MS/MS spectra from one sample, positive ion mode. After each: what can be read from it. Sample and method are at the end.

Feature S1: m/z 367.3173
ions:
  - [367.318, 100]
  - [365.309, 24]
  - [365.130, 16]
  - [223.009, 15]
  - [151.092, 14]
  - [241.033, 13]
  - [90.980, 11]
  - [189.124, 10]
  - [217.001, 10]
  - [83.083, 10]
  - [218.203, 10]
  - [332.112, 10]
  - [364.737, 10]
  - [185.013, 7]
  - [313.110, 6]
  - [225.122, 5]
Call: Best ion formula, uncertain: C21H44NaO3+. A better scan would help confirm this. Observed at 668 s.

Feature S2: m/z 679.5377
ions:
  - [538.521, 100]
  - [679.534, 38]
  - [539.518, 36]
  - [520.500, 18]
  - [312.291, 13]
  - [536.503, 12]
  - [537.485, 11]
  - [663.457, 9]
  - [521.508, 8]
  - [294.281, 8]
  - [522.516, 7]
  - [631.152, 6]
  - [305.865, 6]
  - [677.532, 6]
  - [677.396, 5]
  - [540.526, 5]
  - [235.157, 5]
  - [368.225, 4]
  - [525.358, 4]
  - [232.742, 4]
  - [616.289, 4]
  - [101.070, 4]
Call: Best ion formula, uncertain: C36H76N2O7P+. Likely class: Organic phosphoric acids and derivatives. (p = 0.59). Observed at 670 s.
Annotated peaks: 679.534 = C36H76N2O7P+ (precursor) | 538.521 = C34H68NO3+ | 536.503 = C34H66NO3+ | 312.291 = C19H38NO2+ | 294.281 = C19H36NO+

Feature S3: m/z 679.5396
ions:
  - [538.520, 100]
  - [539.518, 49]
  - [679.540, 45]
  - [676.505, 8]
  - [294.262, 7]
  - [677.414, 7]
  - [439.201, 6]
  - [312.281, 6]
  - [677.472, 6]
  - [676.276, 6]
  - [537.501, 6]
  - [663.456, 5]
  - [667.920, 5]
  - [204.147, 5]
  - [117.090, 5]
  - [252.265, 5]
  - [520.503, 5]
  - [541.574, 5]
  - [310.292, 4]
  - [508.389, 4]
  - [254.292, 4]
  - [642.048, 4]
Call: Best ion formula, uncertain: C36H76N2O7P+. (p = 0.59). Observed at 671 s.
Annotated peaks: 679.540 = C36H76N2O7P+ (precursor) | 539.518 = C33H67N2O3+ | 538.520 = C34H68NO3+ | 537.501 = C33H65N2O3+ | 117.090 = C6H13O2+

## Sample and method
Species: Mus musculus
Instrument: maXis
Preparation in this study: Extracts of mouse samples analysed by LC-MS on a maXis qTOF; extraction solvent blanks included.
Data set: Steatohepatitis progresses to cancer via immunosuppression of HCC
Tags: HCC, NAFLD, NASH
MassIVE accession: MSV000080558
